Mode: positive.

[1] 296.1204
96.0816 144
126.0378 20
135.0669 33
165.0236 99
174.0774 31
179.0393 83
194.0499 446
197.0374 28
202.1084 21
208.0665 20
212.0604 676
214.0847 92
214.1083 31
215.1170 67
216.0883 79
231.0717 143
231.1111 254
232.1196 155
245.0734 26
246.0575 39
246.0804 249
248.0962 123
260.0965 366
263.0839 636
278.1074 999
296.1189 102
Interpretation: Fragments with one fitting formula: 96.0816 C6H10N+. No formula scored well. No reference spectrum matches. Elutes at 17.8 min.

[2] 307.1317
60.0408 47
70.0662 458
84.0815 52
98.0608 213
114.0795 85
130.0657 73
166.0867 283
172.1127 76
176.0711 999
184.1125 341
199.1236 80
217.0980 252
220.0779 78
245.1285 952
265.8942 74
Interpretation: Fragments with one fitting formula: 84.0815 C5H10N+, 70.0662 C4H8N+. Commonly read as 70.0662 (proline immonium), though other structures fit. No formula scored well. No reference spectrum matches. Elutes at 17.8 min.

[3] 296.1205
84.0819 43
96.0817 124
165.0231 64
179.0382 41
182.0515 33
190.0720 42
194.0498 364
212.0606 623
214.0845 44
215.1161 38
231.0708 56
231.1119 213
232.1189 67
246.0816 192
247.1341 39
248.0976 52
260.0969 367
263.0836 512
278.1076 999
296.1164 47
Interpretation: Fragments with one fitting formula: 96.0817 C6H10N+. No formula scored well. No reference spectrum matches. Elutes at 17.8 min.

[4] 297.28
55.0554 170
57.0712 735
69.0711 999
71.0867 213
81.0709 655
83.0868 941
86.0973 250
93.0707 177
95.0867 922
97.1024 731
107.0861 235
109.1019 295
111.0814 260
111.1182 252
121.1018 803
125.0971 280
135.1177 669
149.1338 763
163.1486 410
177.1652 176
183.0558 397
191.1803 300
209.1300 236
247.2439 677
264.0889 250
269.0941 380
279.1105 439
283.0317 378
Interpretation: Fragments with one fitting formula: 111.1182 C8H15+, 97.1024 C7H13+, 95.0867 C7H11+, 93.0707 C7H9+, 86.0973 C5H12N+, 83.0868 C6H11+, 81.0709 C6H9+, 71.0867 C5H11+, 69.0711 C5H9+, 57.0712 C4H9+, 55.0554 C4H7+. Commonly read as 86.0973 (leucine or isoleucine immonium), though other structures fit. No formula scored well. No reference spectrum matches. Elutes at 17.8 min.

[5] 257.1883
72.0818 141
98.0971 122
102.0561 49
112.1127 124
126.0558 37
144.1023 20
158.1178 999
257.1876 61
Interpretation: Fragments with one fitting formula: 112.1127 C7H14N+, 98.0971 C6H12N+, 72.0818 C4H10N+. No formula scored well. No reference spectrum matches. Elutes at 17.8 min.

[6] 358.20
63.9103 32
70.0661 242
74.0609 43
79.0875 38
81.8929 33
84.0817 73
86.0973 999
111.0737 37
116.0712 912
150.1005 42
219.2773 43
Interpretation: Fragments with one fitting formula: 116.0712 C5H10NO2+, 86.0973 C5H12N+, 84.0817 C5H10N+, 70.0661 C4H8N+. Commonly read as 86.0973 (leucine or isoleucine immonium), 70.0661 (proline immonium), though other structures fit. No formula scored well. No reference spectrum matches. Elutes at 17.8 min.

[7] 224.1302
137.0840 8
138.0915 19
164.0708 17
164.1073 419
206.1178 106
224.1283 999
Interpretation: No formula scored well. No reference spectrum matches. Elutes at 17.8 min.

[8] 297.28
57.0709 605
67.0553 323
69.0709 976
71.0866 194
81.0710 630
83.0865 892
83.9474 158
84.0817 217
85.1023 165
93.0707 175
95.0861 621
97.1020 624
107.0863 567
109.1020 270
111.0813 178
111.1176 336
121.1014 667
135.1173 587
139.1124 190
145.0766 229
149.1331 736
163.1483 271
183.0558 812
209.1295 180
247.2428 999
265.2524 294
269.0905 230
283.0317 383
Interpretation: Fragments with one fitting formula: 111.1176 C8H15+, 109.1020 C8H13+, 97.1020 C7H13+, 93.0707 C7H9+, 85.1023 C6H13+, 84.0817 C5H10N+, 83.0865 C6H11+, 81.0710 C6H9+, 71.0866 C5H11+, 69.0709 C5H9+, 67.0553 C5H7+, 57.0709 C4H9+. Commonly read as 84.0817 (lysine or pipecolate immonium), though other structures fit. No formula scored well. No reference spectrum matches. Elutes at 17.8 min.

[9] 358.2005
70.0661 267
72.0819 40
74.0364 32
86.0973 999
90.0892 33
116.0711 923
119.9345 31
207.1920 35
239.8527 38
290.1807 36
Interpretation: Fragments with one fitting formula: 116.0711 C5H10NO2+, 86.0973 C5H12N+, 70.0661 C4H8N+. Commonly read as 86.0973 (leucine or isoleucine immonium), 70.0661 (proline immonium), though other structures fit. No formula scored well. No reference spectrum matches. Elutes at 17.8 min.

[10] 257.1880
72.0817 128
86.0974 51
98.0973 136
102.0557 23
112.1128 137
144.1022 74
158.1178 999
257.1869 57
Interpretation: Fragments with one fitting formula: 112.1128 C7H14N+, 98.0973 C6H12N+, 86.0974 C5H12N+, 72.0817 C4H10N+. No formula scored well. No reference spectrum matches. Elutes at 17.9 min.

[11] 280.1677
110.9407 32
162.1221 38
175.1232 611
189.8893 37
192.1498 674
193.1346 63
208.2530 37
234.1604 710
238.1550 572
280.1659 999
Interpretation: No formula scored well. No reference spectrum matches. Elutes at 17.9 min.

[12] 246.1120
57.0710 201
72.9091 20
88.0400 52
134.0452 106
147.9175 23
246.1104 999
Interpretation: Fragments with one fitting formula: 88.0400 C3H6NO2+, 57.0710 C4H9+. No formula scored well. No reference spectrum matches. Elutes at 17.9 min.

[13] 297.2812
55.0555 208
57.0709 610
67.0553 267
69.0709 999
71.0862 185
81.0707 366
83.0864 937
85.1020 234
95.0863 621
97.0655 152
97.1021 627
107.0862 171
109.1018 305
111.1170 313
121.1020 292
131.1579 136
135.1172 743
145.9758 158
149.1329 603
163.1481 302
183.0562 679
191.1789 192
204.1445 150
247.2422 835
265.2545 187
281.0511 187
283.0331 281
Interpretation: Fragments with one fitting formula: 111.1170 C8H15+, 97.1021 C7H13+, 95.0863 C7H11+, 85.1020 C6H13+, 83.0864 C6H11+, 81.0707 C6H9+, 71.0862 C5H11+, 69.0709 C5H9+, 67.0553 C5H7+, 57.0709 C4H9+, 55.0555 C4H7+. No formula scored well. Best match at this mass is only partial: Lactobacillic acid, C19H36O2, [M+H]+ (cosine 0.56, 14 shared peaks). Elutes at 17.9 min.

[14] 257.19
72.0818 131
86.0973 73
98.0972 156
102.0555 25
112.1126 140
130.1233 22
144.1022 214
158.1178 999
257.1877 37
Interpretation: No formula scored well. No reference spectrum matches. Elutes at 17.9 min.

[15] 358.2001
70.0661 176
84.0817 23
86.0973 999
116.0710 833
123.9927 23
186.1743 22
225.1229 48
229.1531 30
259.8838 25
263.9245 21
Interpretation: Fragments with one fitting formula: 116.0710 C5H10NO2+, 86.0973 C5H12N+, 70.0661 C4H8N+. Commonly read as 86.0973 (leucine or isoleucine immonium), 70.0661 (proline immonium), though other structures fit. No formula scored well. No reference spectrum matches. Elutes at 17.9 min.

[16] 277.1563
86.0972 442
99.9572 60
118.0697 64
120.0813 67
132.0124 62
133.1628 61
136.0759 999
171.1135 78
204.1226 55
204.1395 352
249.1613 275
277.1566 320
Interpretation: Fragments with one fitting formula: 86.0972 C5H12N+. Commonly read as 86.0972 (leucine or isoleucine immonium), though other structures fit. No formula scored well. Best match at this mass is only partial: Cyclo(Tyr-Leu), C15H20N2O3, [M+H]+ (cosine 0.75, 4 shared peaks). Elutes at 17.9 min.

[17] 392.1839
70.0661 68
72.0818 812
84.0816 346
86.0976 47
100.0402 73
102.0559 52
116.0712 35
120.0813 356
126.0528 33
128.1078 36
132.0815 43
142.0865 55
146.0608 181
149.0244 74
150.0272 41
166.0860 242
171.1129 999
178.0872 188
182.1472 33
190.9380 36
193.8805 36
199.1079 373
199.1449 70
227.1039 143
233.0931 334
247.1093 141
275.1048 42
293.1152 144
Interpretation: Fragments with one fitting formula: 102.0559 C4H8NO2+, 100.0402 C4H6NO2+, 84.0816 C5H10N+, 72.0818 C4H10N+, 70.0661 C4H8N+. Commonly read as 84.0816 (lysine or pipecolate immonium), though other structures fit. No formula scored well. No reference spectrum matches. Elutes at 18.0 min.

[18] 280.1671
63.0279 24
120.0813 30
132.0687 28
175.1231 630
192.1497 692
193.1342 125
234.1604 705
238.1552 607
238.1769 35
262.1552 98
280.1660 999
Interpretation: No formula scored well. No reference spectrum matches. Elutes at 18.0 min.

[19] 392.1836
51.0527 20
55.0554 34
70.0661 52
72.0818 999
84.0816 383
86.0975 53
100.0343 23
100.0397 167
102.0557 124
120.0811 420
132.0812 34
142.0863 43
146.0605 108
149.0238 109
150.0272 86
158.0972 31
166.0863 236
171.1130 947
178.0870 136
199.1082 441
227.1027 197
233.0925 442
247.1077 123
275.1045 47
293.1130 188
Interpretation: Fragments with one fitting formula: 102.0557 C4H8NO2+, 86.0975 C5H12N+, 84.0816 C5H10N+, 72.0818 C4H10N+, 70.0661 C4H8N+. Commonly read as 84.0816 (lysine or pipecolate immonium), though other structures fit. No formula scored well. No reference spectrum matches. Elutes at 18.0 min.

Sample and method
Sample origin: Streptomyces coelicolor
MS platform: Diones UltiMate 3000
Preparation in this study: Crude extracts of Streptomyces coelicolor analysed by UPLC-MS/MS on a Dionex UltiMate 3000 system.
Dataset: Streptomyces data August 2019
Repository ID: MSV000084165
